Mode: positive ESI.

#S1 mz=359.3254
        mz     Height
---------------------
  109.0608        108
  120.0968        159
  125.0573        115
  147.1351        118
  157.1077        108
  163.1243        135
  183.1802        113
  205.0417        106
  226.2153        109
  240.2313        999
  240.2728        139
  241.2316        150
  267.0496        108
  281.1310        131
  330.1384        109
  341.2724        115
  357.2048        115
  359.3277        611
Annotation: Ion formula probably C20H43N2O3+. This scan alone may not settle the call. Much of the strong signal is not assigned to this ion. It comes off at 4.9 min.

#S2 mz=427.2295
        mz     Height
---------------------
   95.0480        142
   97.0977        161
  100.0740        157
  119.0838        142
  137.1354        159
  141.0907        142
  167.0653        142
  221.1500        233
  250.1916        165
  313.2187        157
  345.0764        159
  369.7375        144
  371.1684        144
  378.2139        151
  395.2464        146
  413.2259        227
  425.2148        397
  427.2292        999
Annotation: The ion is C20H36NaO8+. This ion alone may not settle the call. It comes off at 4.4 min.

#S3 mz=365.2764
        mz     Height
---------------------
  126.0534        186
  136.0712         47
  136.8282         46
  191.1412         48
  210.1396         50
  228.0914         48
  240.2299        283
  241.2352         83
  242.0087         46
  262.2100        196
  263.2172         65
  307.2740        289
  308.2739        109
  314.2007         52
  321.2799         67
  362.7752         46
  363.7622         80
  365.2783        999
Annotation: [M+Na]+ of C19H38N2O3: Lauramidopropyl betaine, CCCCCCCCCCCC(=O)NCCC[N+](C)(C)CC(=O)[O-], or an isomer much like it. It comes off at 4.8 min.

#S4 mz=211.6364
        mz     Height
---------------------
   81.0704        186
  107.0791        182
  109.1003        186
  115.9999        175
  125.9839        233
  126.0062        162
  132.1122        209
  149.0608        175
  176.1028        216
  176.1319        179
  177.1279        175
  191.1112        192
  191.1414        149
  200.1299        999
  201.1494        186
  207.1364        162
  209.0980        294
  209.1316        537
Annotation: Not annotated. It comes off at 4.9 min.

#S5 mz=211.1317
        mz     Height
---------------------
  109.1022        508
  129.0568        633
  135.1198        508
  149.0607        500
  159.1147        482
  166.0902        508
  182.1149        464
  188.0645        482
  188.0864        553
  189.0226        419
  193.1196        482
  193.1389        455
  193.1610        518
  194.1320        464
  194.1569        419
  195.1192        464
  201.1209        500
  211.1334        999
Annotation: Ion formula probably C12H19O3+. Much of the strong signal is not assigned to this ion. It comes off at 4.6 min.

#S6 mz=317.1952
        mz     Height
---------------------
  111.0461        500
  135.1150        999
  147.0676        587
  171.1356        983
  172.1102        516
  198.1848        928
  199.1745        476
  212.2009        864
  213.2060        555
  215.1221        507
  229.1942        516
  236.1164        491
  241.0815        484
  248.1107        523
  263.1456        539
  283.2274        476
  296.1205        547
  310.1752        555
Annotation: The ion is C16H29O6+. This scan alone may not settle the call. Much of the strong signal is not assigned to this ion. It comes off at 4.7 min.

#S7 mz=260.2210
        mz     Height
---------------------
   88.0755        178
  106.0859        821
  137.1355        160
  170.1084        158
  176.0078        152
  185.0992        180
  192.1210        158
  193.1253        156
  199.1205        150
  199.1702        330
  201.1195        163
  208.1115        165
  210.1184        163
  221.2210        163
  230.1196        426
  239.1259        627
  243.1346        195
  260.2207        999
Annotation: Ion formula probably C14H30NO3+. Much of the strong signal is not assigned to this ion. It comes off at 4.6 min.

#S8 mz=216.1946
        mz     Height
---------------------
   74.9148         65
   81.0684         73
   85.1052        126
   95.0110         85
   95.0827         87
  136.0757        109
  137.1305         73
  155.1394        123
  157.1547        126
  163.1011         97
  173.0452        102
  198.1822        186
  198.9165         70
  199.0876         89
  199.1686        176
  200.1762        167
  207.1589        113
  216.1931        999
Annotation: Losses from the precursor: NH3 to 199.1686. It comes off at 4.7 min.

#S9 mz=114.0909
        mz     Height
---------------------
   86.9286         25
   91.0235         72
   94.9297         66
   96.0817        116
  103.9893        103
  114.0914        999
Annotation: The ion is C6H12NO+. This scan alone may not settle the call. It comes off at 4.5 min.

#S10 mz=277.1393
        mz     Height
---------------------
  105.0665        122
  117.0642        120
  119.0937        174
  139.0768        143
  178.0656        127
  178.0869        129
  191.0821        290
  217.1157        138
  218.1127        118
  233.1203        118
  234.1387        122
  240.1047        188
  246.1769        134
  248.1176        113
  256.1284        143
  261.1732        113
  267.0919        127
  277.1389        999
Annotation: Ion formula probably C14H22NaO4+. This ion alone may not settle the call. Much of the strong signal is not assigned to this ion. It comes off at 4.6 min.

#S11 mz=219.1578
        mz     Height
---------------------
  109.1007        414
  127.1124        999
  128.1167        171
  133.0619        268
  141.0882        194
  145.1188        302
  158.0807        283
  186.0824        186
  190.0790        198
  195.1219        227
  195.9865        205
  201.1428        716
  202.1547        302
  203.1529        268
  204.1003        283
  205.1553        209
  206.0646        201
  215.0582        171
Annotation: A weak lead: MG 8:0, C11H22O4, [M+H]+. Much of the strong signal is not assigned to this ion. It comes off at 4.4 min.

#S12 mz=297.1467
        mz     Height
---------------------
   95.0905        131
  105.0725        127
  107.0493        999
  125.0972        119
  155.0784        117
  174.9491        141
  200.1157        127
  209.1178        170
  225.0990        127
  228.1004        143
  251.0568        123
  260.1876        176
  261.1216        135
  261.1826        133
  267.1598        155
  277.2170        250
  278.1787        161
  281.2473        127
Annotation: Ion formula probably C19H21O3+. This scan alone may not settle the call. Much of the strong signal is not assigned to this ion. It comes off at 4.6 min.

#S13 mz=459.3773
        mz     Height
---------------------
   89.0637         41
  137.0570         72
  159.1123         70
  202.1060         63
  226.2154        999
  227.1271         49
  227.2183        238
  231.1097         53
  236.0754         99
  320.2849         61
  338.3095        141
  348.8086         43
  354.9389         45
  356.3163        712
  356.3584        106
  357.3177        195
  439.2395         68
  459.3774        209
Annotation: Tentative formulas, best first: C25H51N2O5+ (45% of fragment height). It comes off at 4.7 min.

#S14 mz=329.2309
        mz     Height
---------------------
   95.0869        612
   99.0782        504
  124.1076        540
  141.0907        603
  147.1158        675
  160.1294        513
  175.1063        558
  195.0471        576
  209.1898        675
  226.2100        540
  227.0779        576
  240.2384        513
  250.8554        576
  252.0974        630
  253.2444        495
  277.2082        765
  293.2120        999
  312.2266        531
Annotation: Ion formula probably C18H33O5+. Much of the strong signal is not assigned to this ion. It comes off at 4.6 min.

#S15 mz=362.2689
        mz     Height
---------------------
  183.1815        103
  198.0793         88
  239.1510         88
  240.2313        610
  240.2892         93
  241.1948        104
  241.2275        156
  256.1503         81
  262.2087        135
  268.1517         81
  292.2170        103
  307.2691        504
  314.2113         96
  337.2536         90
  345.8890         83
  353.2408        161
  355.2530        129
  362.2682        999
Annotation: The ion is C22H36NO3+. This scan alone may not settle the call. It comes off at 4.9 min.

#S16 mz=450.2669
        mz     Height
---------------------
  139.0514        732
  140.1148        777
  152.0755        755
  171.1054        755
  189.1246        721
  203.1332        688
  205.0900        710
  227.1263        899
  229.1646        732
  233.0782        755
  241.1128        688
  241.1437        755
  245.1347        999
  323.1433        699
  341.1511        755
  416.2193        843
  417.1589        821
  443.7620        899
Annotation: Ion formula probably C21H40NO9+. This scan alone may not settle the call. Much of the strong signal is not assigned to this ion. It comes off at 4.5 min.

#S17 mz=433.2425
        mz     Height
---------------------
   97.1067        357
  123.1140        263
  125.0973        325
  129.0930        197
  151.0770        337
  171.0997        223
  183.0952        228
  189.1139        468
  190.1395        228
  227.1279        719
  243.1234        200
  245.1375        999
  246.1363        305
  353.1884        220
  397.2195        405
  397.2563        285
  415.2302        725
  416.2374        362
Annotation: Ion formula probably C21H37O9+. It comes off at 4.5 min.

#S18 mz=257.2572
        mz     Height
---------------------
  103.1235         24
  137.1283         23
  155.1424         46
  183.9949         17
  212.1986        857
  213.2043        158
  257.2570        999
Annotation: Ion formula probably C15H33N2O+. This scan alone may not settle the call. Much of the strong signal is not assigned to this ion. It comes off at 4.3 min.

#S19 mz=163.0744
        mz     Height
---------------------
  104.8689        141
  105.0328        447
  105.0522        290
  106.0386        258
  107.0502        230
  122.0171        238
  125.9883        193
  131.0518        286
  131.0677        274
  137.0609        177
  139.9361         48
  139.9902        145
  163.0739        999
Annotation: Ion C10H11O2+, likely [M+H]+ of C10H10O2; structure open. It comes off at 4.3 min.

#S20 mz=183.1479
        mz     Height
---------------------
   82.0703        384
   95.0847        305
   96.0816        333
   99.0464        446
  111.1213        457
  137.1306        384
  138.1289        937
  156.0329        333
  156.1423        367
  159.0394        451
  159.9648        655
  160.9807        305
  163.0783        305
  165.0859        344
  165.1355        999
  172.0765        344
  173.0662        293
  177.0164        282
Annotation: Ion formula probably C10H19N2O+. This scan alone may not settle the call. Much of the strong signal is not assigned to this ion. It comes off at 4.4 min.

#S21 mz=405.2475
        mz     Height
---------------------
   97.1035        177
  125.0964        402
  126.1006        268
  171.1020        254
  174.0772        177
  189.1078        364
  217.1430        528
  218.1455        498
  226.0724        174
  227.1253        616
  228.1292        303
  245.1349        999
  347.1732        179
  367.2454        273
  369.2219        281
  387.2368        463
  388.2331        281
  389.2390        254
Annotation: The ion is C20H37O8+. This scan alone may not settle the call. Much of the strong signal is not assigned to this ion. It comes off at 4.3 min.

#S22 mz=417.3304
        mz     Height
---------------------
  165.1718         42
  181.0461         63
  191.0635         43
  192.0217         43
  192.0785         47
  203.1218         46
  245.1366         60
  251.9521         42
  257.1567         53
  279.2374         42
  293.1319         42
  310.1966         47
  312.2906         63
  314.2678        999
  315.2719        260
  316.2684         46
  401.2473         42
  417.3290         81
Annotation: Ion formula probably C22H45N2O5+. Confidence 0.57. It comes off at 4.6 min.
Annotated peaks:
  245.1366: C12H21O5+
  312.2906: C19H38NO2+
  314.2678: C18H36NO3+
  417.3290: C22H45N2O5+ (precursor)

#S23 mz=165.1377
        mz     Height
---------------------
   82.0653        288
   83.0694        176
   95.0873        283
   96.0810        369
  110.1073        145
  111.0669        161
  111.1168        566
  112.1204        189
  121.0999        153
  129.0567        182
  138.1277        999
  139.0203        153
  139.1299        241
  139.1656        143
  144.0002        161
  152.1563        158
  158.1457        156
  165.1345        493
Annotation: Ion C10H17N2+, likely [M+H]+ of C10H16N2; structure open. It comes off at 4.4 min.

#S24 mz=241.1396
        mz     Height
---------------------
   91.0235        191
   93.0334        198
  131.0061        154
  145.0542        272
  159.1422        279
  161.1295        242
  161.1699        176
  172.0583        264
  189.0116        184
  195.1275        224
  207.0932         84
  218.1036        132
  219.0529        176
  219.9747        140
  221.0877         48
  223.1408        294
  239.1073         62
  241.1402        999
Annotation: The ion is C11H22NaO4+. This ion alone may not settle the call. Much of the strong signal is not assigned to this ion. It comes off at 4.4 min.

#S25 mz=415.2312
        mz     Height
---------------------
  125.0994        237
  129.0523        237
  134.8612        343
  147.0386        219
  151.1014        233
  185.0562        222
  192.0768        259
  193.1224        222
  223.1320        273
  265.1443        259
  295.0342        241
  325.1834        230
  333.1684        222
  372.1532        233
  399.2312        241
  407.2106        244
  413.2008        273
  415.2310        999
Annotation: Ion formula probably C21H35O8+. This ion alone may not settle the call. Much of the strong signal is not assigned to this ion. It comes off at 4.5 min.

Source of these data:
Sample origin: Homo sapiens
Instrument: maXis
Method: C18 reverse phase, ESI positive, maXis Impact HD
Clinical group: healthy
Material: skin swab, palm
Extract: ethanol-water (1:1)
Project: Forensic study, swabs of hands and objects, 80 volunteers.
Keywords: Forensic, Objects, Human habitat, Hands, Skin, Swab
